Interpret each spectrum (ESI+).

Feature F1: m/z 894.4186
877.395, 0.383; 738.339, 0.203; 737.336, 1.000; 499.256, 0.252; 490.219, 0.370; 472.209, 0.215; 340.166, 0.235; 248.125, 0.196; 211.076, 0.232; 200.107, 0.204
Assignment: Losses from the precursor: NH3 to 877.395. tR 2.8 min.

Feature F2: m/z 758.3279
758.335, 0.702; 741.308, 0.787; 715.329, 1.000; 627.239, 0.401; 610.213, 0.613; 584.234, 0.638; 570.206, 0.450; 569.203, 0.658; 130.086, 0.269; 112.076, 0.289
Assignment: Low-mass fragments fit 130.086 C6H12NO2+, 112.076 C6H10NO+. tR 2.8 min.

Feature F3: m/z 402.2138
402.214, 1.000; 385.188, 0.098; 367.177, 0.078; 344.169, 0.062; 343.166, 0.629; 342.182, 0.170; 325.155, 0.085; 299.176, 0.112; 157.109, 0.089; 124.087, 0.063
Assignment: Losses from the precursor: NH3 to 385.188, H2O + NH3 to 367.177. Assigned ions: 385.188 C20H25N4O4+, 343.166 C19H23N2O4+, 342.182 C19H24N3O3+, 325.155 C19H21N2O3+, 299.176 C18H23N2O2+, 157.109 C6H13N4O+. C20H28N5O4+; most likely C20H27N5O4 as [M+H]+. No structure assigned. (p = 0.85). tR 2.8 min.

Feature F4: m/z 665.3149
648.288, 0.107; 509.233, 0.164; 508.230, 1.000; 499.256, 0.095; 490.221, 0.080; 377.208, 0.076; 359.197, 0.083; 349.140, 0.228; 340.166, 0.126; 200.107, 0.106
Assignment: Losses from the precursor: NH3 to 648.288. Candidate ion formulas, none certain: C33H46N4NaO9+, score 0.09. tR 2.8 min.

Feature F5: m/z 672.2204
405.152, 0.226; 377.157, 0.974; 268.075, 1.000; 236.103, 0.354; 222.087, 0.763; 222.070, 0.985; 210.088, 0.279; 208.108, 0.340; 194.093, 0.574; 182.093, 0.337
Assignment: Not annotated. tR 2.9 min.

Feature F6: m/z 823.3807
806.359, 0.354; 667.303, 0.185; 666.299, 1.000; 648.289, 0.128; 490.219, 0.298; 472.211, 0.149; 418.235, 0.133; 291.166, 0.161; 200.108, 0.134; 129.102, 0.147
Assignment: Ion formula probably C34H56N8NaO14+. Another ion of the same compound would help confirm this. (p = 0.64). tR 2.9 min.

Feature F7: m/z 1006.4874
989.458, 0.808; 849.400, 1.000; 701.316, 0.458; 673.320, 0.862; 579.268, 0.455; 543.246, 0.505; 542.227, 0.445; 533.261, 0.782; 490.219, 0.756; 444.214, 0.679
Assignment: Losses from the precursor: NH3 to 989.458. tR 2.9 min.

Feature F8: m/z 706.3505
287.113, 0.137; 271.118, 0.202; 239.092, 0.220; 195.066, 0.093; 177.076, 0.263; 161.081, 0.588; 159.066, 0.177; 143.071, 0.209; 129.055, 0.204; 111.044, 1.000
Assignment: Low-mass fragments fit 143.071 C7H11O3+, 129.055 C6H9O3+, 111.044 C6H7O2+. Candidate ion formulas, none certain: C29H56NO18+, score 0.37. tR 2.9 min.

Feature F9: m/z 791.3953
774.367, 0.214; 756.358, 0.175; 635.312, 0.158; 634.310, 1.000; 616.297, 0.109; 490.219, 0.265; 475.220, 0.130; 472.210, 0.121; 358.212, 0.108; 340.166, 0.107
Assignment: Losses from the precursor: NH3 to 774.367, H2O + NH3 to 756.358. tR 2.9 min.

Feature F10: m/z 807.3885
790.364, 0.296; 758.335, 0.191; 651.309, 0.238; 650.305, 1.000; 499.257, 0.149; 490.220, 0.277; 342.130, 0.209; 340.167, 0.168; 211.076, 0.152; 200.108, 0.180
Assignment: Losses from the precursor: NH3 to 790.364. tR 2.9 min.

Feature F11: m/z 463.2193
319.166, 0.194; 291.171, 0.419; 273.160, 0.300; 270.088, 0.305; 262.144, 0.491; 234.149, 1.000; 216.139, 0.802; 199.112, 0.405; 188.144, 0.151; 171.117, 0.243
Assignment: Low-mass fragments fit 171.117 C13H15+. Candidate ion formulas, none certain: C22H31N4O7+, score 0.25. tR 3.0 min.

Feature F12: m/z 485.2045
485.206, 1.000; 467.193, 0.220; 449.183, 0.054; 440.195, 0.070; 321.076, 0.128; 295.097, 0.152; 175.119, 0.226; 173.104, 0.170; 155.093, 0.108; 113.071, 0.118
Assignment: Losses from the precursor: H2O to 467.193, 2 H2O to 449.183. Ion formula probably C24H29N4O7+. A better scan would help confirm this. (p = 0.75). tR 3.0 min.

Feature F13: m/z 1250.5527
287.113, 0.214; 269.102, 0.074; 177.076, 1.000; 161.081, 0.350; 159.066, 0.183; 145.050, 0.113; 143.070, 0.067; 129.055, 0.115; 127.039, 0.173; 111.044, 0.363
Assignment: Low-mass fragments fit 129.055 C6H9O3+, 127.039 C6H7O3+, 111.044 C6H7O2+. tR 3.0 min.

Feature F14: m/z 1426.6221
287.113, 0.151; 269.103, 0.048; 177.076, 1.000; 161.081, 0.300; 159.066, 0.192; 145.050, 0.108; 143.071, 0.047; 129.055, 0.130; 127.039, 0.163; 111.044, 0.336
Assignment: Low-mass fragments fit 129.055 C6H9O3+, 127.039 C6H7O3+, 111.044 C6H7O2+. tR 3.1 min.

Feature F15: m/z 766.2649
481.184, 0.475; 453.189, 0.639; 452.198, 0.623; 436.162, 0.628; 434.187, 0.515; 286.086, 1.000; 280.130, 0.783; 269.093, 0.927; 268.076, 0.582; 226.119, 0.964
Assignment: Unknown. tR 3.1 min.

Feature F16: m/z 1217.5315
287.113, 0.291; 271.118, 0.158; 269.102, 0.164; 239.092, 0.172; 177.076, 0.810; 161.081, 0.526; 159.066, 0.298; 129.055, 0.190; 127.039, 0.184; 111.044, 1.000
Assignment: Low-mass fragments fit 129.055 C6H9O3+, 127.039 C6H7O3+, 111.044 C6H7O2+. tR 3.1 min.

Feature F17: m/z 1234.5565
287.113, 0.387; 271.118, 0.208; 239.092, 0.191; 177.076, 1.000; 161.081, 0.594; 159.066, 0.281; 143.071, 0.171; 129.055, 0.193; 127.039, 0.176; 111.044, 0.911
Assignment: Low-mass fragments fit 129.055 C6H9O3+, 127.039 C6H7O3+, 111.044 C6H7O2+. tR 3.1 min.

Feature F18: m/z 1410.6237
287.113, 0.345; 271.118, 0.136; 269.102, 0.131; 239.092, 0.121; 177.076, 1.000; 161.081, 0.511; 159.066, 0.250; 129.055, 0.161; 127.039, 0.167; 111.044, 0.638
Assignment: Low-mass fragments fit 129.055 C6H9O3+, 127.039 C6H7O3+, 111.044 C6H7O2+. tR 3.1 min.

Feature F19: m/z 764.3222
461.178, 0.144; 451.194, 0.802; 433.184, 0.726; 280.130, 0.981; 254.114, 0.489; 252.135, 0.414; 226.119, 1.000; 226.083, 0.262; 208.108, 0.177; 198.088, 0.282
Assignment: Unknown. tR 3.1 min.

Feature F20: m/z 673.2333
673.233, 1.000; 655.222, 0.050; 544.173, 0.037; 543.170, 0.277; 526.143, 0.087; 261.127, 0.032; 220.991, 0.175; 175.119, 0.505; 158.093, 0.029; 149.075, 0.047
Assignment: Candidate ion formulas, none certain: C32H38FN4O9S+, score 0.87; C35H37N4O8S+, score 0.11. If right, neutral C32H37FN4O9S, [M+H]+. tR 3.1 min.

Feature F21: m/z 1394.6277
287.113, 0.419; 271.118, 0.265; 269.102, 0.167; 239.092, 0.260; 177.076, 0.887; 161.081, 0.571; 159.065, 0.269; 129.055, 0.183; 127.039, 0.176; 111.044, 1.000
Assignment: Low-mass fragments fit 129.055 C6H9O3+, 127.039 C6H7O3+, 111.044 C6H7O2+. tR 3.1 min.

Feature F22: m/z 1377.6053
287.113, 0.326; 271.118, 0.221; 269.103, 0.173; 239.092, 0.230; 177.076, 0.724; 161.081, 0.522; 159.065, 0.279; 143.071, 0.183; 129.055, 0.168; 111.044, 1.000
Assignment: Low-mass fragments fit 143.071 C7H11O3+, 129.055 C6H9O3+, 111.044 C6H7O2+. tR 3.1 min.

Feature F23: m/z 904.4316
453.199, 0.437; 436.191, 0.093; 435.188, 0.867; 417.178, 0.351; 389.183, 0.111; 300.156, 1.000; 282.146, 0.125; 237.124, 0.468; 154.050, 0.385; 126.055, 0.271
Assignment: Low-mass fragments fit 154.050 C7H8NO3+, 126.055 C6H8NO2+. tR 3.1 min.

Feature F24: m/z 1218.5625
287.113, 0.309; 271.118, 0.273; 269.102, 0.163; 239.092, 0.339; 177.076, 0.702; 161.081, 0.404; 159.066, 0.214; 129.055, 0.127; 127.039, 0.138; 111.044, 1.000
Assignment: Low-mass fragments fit 129.055 C6H9O3+, 127.039 C6H7O3+, 111.044 C6H7O2+. tR 3.1 min.

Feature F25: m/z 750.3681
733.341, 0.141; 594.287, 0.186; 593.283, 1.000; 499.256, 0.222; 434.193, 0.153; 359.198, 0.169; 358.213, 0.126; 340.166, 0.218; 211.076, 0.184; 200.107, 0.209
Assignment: Losses from the precursor: NH3 to 733.341. Ion formula probably C34H52N7O12+. Another ion of the same compound would help confirm this. (p = 0.53). tR 3.1 min.

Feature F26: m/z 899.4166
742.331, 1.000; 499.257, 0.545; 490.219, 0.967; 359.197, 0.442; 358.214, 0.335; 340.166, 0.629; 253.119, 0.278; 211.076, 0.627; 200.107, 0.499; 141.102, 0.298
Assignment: Not annotated. tR 3.1 min.

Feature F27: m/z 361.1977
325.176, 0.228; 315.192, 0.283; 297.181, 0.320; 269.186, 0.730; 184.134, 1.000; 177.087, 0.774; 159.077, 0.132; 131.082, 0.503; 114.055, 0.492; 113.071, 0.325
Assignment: Losses from the precursor: 2 H2O to 325.176, CH2O2 to 315.192, CH2O2 + H2O to 297.181. Ion formula probably C16H29N2O7+. (p = 0.66). tR 3.2 min.

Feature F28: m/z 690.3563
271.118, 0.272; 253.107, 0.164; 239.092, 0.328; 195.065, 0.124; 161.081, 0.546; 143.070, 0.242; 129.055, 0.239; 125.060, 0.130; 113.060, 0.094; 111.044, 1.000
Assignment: Low-mass fragments fit 143.070 C7H11O3+, 129.055 C6H9O3+, 111.044 C6H7O2+. tR 3.2 min.

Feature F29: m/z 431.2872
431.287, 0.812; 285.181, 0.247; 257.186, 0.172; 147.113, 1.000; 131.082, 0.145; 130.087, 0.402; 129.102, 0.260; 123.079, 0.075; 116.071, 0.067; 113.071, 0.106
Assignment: C20H39N4O6+; most likely C20H38N4O6 as [M+H]+. No structure assigned. Class: Carboxylic acids and derivatives. (p = 0.89). tR 3.2 min.

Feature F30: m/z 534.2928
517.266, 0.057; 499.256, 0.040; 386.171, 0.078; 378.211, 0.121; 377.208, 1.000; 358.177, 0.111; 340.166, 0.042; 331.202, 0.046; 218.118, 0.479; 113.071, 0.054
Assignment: C26H40N5O7+; most likely C26H39N5O7 as [M+H]+. No structure assigned. Class: Carboxylic acids and derivatives. (p = 0.86). tR 3.2 min.

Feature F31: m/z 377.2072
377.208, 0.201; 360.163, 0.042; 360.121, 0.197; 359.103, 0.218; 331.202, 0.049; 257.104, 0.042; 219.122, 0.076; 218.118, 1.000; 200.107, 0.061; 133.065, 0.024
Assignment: C20H29N2O5+; most likely C20H28N2O5 as [M+H]+. No structure assigned. (p = 0.81). tR 3.2 min.

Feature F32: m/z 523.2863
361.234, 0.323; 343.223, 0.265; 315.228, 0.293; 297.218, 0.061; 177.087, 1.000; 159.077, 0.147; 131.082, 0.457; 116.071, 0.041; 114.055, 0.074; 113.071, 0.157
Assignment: Losses from the precursor: C6H10O5 to 361.234, C6H12O6 to 343.223. Low-mass fragments fit 131.082 C5H11N2O2+, 114.055 C5H8NO2+, 113.071 C5H9N2O+. tR 3.3 min.

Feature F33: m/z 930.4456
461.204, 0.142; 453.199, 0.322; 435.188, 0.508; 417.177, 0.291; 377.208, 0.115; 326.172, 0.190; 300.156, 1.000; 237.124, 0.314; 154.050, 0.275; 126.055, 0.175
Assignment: Low-mass fragments fit 154.050 C7H8NO3+, 126.055 C6H8NO2+. tR 3.3 min.

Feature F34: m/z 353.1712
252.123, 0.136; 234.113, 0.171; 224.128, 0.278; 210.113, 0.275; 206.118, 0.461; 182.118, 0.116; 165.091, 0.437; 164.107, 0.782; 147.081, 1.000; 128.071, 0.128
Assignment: Losses from the precursor: C5H7NO3 to 224.128. Ion formula probably C17H25N2O6+. (p = 0.81). tR 3.3 min.

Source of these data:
Organism: Streptomyces sp.
Instrument: Q Exactive
Study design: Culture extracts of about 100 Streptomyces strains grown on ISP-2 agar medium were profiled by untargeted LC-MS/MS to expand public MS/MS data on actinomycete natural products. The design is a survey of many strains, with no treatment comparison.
Extract: methanol
Material: culture extract
Method: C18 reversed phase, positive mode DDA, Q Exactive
Time: 14 days
Medium: ISP-2 agar
Study: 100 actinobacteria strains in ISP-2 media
